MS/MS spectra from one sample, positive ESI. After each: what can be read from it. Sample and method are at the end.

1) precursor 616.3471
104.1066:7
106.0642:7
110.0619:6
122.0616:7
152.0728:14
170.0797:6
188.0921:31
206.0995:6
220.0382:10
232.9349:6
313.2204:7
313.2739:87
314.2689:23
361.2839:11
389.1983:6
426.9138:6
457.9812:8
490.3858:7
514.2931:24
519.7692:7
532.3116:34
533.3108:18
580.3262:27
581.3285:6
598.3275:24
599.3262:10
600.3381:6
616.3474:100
Tentative composition C27H55NO12P+. Estimated probability 0.59. Retention 477 s.
Candidates for C27H54NO12P [M+H]+, with the chance of each: CCCCCCCCCCCCCCCC(=O)OCC(O)COP(=O)(O)OCCNCC1(O)OCC(O)C(O)C1O: 14% | CCCCCCCCCCCCCCCC(=O)OC(CO)COP(=O)(O)OCCNCC1(O)OCC(O)C(O)C1O: 9% | something else: 77%
Peak formulas, by exact mass: 616.3474 precursor | 580.3262 C27H51NO10P+ (2 H2O lost) | 533.3108 C23H50O11P+ (C4H5NO lost) | 514.2931 C26H45NO7P+ | 314.2689 C18H36NO3+ | 313.2739 C19H37O3+ | 232.9349 C2H2O11P+ | 188.0921 C8H14NO4+ | 122.0616 C7H8NO+ | 106.0642 C7H8N+ | 104.1066 C5H14NO+

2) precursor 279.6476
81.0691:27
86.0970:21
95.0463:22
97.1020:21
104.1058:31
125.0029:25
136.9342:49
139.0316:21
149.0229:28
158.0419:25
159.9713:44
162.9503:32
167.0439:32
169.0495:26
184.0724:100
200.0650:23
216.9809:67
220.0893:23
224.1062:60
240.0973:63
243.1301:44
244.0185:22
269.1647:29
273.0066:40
Not annotated. Retention 478 s.

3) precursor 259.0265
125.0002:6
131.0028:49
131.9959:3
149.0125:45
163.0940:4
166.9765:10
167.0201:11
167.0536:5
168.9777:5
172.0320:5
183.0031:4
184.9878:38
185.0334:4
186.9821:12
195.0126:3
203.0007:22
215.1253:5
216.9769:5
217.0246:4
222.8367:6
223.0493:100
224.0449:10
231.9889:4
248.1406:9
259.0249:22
Reads as metal adduct ion. Estimated probability 0.63. Retention 484 s.

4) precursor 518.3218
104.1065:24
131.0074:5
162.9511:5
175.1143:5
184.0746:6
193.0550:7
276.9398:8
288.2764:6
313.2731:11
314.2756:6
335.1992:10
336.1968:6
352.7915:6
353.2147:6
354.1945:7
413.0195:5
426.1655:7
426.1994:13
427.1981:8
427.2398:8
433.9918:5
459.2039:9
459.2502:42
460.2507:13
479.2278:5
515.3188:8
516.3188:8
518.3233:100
A weak lead: LPC 16:0, C24H50NO7P, [M+Na]+. Retention 496 s.

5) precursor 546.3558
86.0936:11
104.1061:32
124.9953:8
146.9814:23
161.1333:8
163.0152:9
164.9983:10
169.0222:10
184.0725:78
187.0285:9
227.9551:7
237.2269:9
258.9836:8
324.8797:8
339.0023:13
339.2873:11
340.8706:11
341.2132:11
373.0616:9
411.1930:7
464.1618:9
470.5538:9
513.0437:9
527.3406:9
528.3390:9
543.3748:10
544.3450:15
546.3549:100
Ion C28H53NO7P+, likely [M+H]+ of C28H52NO7P; structure open. Retention 498 s.

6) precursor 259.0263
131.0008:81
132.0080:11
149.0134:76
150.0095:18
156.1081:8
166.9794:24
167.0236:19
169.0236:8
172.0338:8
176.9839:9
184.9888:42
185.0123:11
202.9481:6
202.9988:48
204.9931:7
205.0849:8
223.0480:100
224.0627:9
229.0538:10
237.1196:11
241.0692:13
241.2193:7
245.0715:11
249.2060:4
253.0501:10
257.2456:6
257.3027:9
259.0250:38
Reads as metal adduct ion. Estimated probability 0.63. Retention 518 s.

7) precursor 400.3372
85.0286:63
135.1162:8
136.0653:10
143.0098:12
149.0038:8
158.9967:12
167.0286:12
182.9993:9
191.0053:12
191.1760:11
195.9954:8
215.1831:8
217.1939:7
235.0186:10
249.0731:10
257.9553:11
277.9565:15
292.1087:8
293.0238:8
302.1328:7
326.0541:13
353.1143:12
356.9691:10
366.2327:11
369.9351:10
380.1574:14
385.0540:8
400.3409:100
Fragments with one fitting formula: 85.0286 C4H5O2+. Retention 519 s.

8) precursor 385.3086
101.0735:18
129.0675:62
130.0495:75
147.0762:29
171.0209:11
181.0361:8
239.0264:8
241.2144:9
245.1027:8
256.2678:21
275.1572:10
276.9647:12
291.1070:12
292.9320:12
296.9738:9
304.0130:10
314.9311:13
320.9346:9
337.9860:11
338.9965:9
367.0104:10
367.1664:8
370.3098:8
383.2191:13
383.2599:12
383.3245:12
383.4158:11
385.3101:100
Likely Gln-C16:0, CCCCCCCCCCCCCCCC(=O)NC(CCC(N)=O)C(=O)O or a close isomer (C21H40N2O4, [M+H]+). Retention 523 s.

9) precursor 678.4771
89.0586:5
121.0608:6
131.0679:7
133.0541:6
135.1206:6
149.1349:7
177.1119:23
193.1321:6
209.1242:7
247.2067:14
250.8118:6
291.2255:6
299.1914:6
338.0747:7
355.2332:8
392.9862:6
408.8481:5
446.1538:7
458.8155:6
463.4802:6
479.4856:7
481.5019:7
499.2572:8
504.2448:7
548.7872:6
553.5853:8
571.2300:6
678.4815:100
Ion formula C35H68NO11+; adduct and structure open. This scan alone may not settle the call. Retention 539 s.

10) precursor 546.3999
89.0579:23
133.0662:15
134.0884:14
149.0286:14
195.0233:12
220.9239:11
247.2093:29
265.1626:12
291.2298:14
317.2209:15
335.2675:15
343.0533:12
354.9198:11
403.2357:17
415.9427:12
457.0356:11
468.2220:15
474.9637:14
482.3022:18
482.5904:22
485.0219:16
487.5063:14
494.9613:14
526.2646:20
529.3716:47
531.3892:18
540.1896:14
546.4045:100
Tentative composition C29H56NO8+. This scan alone may not settle the call. Retention 541 s.

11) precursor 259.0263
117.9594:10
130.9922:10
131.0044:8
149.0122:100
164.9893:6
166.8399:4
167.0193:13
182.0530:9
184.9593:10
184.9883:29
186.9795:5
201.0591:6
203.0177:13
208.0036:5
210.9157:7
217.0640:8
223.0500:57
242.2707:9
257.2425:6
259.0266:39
Reads as metal adduct ion. Estimated probability 0.63. Retention 552 s.

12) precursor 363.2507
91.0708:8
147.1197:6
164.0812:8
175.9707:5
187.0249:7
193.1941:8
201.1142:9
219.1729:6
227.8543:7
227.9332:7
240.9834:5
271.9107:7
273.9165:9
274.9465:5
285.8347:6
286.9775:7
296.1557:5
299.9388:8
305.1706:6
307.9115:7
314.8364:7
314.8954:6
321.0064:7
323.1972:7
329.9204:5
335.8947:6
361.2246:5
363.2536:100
Tentative composition C22H35O4+. This scan alone may not settle the call. Retention 565 s.

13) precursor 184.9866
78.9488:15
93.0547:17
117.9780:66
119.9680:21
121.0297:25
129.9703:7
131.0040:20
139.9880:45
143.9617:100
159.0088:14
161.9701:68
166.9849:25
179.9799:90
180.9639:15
Reads as inorganic or metal-containing ion. This scan alone may not settle the call. Estimated probability 0.73. Retention 573 s.

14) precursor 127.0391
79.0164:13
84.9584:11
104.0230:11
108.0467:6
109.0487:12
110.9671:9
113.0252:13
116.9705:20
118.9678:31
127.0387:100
Tentative composition C6H7O3+. Retention 581 s.

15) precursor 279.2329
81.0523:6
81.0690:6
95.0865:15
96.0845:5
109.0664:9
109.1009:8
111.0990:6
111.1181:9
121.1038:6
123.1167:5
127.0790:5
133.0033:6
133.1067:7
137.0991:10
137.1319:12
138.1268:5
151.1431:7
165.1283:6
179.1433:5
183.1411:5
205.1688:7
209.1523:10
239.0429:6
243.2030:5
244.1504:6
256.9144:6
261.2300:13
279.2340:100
Tentative composition C18H31O2+. Retention 582 s.

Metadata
Organism: Mus musculus
MS platform: Bruker impact HD (Q-TOF)
Sample: time: embryonic day 17.5; material: maternal liver
Data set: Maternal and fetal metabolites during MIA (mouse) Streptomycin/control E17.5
